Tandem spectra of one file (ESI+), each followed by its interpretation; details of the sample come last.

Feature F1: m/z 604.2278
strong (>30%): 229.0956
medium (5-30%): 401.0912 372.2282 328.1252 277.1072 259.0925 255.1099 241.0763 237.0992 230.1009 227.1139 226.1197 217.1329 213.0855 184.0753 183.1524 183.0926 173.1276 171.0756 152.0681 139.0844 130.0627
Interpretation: By mass alone: 171.0756 C7H11N2O3+. tR 4.5 min.

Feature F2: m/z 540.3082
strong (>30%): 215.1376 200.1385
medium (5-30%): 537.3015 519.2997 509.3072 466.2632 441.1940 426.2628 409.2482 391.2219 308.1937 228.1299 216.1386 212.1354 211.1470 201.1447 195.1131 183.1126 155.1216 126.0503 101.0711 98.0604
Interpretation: By mass alone: 101.0711 C4H9N2O+, 98.0604 C5H8NO+. tR 4.5 min.

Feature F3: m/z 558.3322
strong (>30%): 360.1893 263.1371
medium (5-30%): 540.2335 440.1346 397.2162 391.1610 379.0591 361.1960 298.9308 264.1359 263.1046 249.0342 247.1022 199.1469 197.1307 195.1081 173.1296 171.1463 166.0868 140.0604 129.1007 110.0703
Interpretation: By mass alone: 166.0868 C9H12NO2+, 110.0703 C5H8N3+. tR 4.7 min.

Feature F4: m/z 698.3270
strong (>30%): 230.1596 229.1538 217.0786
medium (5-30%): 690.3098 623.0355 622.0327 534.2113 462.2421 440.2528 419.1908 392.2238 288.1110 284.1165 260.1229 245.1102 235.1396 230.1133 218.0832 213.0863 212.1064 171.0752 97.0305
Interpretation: By mass alone: 171.0752 C7H11N2O3+. tR 4.8 min.

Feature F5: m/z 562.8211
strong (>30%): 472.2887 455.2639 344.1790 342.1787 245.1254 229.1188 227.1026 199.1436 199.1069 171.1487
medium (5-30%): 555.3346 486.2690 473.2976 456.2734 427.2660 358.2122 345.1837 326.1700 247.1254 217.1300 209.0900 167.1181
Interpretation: By mass alone: 167.1181 C9H15N2O+. tR 5.0 min.

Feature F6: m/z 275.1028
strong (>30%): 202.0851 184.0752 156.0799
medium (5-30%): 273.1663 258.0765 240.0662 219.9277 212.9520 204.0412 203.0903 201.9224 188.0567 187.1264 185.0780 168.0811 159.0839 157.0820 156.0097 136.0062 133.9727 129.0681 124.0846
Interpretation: Mass differences fit H2O + NH3 to 240.0662. Tentative formulas, best first: C14H15N2O4+ (53% of fragment height). Top candidate: [M+H]+ of C14H14N2O4. Assuming C14H15N2O4+: fragment formulas: 258.0765 C14H12NO4+, 240.0662 C14H10NO3+, 202.0851 C12H12NO2+, 184.0752 C12H10NO+, 168.0811 C12H10N+, 156.0799 C11H10N+. tR 5.1 min.

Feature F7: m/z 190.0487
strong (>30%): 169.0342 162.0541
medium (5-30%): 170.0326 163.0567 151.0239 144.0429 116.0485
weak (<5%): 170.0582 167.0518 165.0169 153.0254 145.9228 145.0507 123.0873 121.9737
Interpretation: Ion formula probably C10H8NO3+. The call may need more than this one scan. tR 5.3 min.
Assigned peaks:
- m/z 116.0485 C8H6N+ loss of C2H2O3
- m/z 144.0429 C9H6NO+ loss of CH2O2
- m/z 162.0541 C9H8NO2+ loss of CO
Structure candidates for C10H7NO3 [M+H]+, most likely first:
- Kynurenic acid, O=C(O)c1cc(=O)c2ccccc2[nH]1: 0.15
- 8-hydroxy-2-quinolinecarboxylic acid, O=C(O)c1ccc2cccc(O)c2n1: 0.04
- other: 0.81

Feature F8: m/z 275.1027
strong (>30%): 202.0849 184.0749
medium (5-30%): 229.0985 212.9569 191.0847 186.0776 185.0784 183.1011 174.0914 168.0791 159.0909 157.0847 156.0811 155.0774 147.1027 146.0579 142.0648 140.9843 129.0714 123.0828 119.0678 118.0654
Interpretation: Tentative formulas, best first: C14H15N2O4+ (62% of fragment height). Top candidate: [M+H]+ of C14H14N2O4. Assuming C14H15N2O4+: main product ions: 202.0849 C12H12NO2+, 184.0749 C12H10NO+, 174.0914 C11H12NO+, 159.0909 C10H11N2+, 156.0811 C11H10N+, 142.0648 C10H8N+, 118.0654 C8H8N+. tR 5.7 min.

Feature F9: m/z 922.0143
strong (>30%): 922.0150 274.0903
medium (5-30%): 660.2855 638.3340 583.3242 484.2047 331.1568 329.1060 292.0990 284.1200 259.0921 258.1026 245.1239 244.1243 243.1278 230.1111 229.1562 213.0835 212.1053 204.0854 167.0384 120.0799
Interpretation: By mass alone: 120.0799 C8H10N+. tR 6.0 min.

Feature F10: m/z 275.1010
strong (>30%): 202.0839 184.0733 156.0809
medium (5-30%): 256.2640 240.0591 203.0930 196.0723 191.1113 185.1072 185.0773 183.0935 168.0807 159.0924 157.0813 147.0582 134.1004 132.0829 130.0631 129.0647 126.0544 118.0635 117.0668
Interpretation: By mass alone: 156.0809 C11H10N+, 129.0647 C5H9N2O2+. tR 6.4 min.

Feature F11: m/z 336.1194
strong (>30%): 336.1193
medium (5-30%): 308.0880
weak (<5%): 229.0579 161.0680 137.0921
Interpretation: Ion formula probably C18H19NNaO4+. tR 7.8 min.
Assigned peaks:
- m/z 308.0880 C16H15NNaO4+ loss of C2H4
- m/z 336.1193 C18H19NNaO4+ precursor

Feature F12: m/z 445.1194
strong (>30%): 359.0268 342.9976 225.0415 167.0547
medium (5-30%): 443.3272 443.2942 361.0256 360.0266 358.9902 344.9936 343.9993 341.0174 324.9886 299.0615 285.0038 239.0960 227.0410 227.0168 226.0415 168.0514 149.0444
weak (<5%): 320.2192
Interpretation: Likely siloxane background ion. tR 10.1 min.

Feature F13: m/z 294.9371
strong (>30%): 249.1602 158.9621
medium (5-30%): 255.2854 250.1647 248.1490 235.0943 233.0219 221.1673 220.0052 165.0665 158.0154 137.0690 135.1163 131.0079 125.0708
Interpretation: No annotation. tR 11.8 min.

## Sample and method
Mass spectrometer: maXis
Study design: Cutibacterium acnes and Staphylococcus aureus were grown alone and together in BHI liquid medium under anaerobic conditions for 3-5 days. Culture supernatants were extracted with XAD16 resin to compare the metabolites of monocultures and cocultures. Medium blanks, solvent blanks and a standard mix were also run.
This injection: method: C18 reversed phase, ESI positive, maXis Q-TOF; run type: blank
Title: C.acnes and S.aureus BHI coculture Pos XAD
